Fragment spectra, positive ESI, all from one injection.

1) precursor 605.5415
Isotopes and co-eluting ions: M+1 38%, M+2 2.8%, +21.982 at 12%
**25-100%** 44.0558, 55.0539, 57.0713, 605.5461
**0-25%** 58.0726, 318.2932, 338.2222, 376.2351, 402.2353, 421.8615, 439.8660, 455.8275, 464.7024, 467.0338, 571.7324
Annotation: Low-mass fragments fit 57.0713 C4H9+, 55.0539 C4H7+. It comes off at 875 s. CE 20.

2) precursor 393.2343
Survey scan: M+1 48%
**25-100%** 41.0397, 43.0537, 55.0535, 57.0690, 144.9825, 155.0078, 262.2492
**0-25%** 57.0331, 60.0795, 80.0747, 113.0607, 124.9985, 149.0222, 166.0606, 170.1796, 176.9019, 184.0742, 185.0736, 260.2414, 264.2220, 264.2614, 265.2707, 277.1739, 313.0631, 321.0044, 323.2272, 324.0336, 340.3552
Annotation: Formula candidates: C21H33N2O5+ (score 0.16, explains 68%). Low-mass fragments fit 60.0795 C3H10N+, 57.0690 C4H9+, 57.0331 C3H5O+, 55.0535 C4H7+, 43.0537 C3H7+, 41.0397 C3H5+. It comes off at 876 s. CE 20.

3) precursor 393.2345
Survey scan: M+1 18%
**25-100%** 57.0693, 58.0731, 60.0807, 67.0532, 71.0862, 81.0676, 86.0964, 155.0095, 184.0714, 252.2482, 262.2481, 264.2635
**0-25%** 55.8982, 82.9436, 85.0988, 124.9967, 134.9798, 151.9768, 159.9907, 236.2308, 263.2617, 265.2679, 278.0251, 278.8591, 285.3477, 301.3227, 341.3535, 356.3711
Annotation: Formula candidates: C21H33N2O5+ (score 0.11, explains 56%). Low-mass fragments fit 86.0964 C5H12N+, 71.0862 C5H11+, 60.0807 C3H10N+, 57.0693 C4H9+. It comes off at 875 s. CE 20.

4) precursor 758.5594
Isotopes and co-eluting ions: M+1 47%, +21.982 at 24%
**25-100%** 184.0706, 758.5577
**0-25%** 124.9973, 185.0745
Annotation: Probably PC 34:2, C42H80NO8P, as [M+H]+. This scan alone may not settle the call. (p = 0.89). It comes off at 876 s. CE 20.
Assigned peaks: m/z 758.5577 C42H81NO8P+ precursor; m/z 184.0706 C5H15NO4P+; m/z 124.9973 C2H6O4P+

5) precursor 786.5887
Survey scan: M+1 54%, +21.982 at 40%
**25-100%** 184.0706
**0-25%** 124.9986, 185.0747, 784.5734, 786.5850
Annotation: Tentative composition C44H85NO8P+. Class: Glycerophospholipids. This scan alone may not settle the call. (p = 0.87). It comes off at 877 s. CE 20.
Assigned peaks: m/z 184.0706 C5H15NO4P+; m/z 124.9986 C2H6O4P+

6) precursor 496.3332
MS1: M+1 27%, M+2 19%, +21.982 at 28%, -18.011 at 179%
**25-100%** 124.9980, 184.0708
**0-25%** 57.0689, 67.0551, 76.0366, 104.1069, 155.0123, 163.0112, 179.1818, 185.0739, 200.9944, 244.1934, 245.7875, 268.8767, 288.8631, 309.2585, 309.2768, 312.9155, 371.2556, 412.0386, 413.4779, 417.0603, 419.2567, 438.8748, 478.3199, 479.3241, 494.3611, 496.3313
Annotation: Tentative composition C24H51NO7P+. Class: Glycerophospholipids. (p = 0.84). It comes off at 876 s. CE 20.
Assigned peaks: m/z 496.3313 C24H51NO7P+ precursor; m/z 419.2567 C21H40O6P+ (C3H11NO lost); m/z 371.2556 C17H40O6P+; m/z 309.2768 C20H37O2+; m/z 184.0708 C5H15NO4P+; m/z 124.9980 C2H6O4P+; m/z 104.1069 C5H14NO+; m/z 67.0551 C5H7+; m/z 57.0689 C4H9+

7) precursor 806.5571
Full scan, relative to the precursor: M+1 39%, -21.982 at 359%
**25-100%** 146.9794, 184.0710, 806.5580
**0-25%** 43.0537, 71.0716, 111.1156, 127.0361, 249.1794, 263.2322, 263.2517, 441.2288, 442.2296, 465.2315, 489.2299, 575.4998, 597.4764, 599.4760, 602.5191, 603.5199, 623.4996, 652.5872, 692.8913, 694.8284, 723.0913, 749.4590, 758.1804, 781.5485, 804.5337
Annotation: Tentatively the lipid PC 38:6 (C46H80NO8P, [M+H]+). This scan alone may not settle the call. (p = 0.68). It comes off at 875 s. CE 20.
Assigned peaks: m/z 806.5580 C46H81NO8P+ precursor; m/z 602.5191 C35H73NO4P+; m/z 599.4760 C35H68O5P+; m/z 575.4998 C37H67O4+; m/z 184.0710 C5H15NO4P+; m/z 111.1156 C8H15+; m/z 43.0537 C3H7+

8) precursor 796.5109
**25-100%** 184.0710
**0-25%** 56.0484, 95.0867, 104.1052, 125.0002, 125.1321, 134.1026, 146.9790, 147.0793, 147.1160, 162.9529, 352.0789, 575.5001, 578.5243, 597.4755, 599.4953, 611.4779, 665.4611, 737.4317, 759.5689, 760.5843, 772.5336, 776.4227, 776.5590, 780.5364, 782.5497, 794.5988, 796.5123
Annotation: Low-mass fragments fit 125.1321 C9H17+, 95.0867 C7H11+, 56.0484 C3H6N+. The spectrum may be mixed. It comes off at 875 s. CE 20.

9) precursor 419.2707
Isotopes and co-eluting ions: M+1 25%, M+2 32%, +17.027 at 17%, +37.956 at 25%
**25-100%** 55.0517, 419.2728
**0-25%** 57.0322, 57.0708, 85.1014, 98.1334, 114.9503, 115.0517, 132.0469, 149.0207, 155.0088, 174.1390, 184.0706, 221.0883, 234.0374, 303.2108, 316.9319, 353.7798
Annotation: Low-mass fragments fit 85.1014 C6H13+, 57.0708 C4H9+, 57.0322 C3H5O+. It comes off at 876 s. CE 20.

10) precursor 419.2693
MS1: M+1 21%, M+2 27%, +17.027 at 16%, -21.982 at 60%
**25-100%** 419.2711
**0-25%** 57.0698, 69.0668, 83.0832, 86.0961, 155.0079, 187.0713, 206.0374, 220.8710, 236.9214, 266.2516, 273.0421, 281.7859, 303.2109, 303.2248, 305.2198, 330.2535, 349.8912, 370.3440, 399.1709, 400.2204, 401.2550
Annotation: Low-mass fragments fit 86.0961 C5H12N+, 57.0698 C4H9+. It comes off at 875 s. CE 20.

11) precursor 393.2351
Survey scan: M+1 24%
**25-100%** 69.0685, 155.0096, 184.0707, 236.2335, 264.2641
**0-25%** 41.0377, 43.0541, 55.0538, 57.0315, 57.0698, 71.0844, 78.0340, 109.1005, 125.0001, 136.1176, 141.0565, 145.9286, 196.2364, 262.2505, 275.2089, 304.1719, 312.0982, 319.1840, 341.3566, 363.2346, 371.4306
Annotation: Low-mass fragments fit 71.0844 C5H11+, 69.0685 C5H9+, 57.0698 C4H9+, 55.0538 C4H7+, 43.0541 C3H7+, 41.0377 C3H5+. It comes off at 876 s. CE 20.

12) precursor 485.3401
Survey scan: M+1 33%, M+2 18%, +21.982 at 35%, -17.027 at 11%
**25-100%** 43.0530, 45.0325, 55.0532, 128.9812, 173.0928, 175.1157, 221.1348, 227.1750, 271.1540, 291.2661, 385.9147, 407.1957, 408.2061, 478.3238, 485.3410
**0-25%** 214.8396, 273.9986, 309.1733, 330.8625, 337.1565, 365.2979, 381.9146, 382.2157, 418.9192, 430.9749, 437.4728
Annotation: Low-mass fragments fit 55.0532 C4H7+, 45.0325 C2H5O+, 43.0530 C3H7+. It comes off at 877 s. CE 20.

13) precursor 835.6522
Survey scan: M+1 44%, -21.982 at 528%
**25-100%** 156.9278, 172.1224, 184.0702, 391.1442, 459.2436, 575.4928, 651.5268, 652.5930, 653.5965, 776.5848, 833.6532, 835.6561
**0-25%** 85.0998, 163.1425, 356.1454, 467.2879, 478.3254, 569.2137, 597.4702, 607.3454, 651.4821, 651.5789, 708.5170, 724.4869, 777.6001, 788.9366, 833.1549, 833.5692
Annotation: Tentative composition C47H93N2NaO6P+. This scan alone may not settle the call. It comes off at 876 s. CE 20.

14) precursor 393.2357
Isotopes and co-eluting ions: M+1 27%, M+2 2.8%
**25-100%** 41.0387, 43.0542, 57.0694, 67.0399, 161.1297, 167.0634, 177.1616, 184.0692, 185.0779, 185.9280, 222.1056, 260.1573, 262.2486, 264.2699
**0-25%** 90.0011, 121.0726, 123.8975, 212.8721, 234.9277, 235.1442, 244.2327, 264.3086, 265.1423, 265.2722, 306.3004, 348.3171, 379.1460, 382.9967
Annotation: Tentative composition C19H38O6P+. This scan alone may not settle the call. Some main peaks are unassigned, so the spectrum may be mixed. It comes off at 877 s. CE 20.

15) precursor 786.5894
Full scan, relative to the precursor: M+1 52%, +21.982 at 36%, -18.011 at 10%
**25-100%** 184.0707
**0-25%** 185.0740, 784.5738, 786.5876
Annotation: The ion is C44H85NO8P+. Class: Glycerophospholipids. This scan alone may not settle the call. (p = 0.96). It comes off at 876 s. CE 20.
Assigned peaks: m/z 786.5876 C44H85NO8P+ precursor; m/z 184.0707 C5H15NO4P+

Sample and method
Source: Homo sapiens
Mass spectrometer: Bruker TIMS tof MS
Study design: Evaluates filter aided sample preparation (FASP) as a way to isolate both protein and metabolite fractions from one urine sample. Metabolite profiles of FASP filtrate and FASP residue (concentrate) are compared with untreated raw urine by LC-MS.
Preparation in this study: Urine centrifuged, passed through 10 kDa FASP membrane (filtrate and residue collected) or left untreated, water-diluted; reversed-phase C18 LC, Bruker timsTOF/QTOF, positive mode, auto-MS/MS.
Run details: extract: FASP filtrate; material: urine; chromatography: Reversed phase; Bruker Intensity Solo 1.8 C18-2 (2.1 × 100 mm 1.8 μm 90 Å); sample source: Urine
Study: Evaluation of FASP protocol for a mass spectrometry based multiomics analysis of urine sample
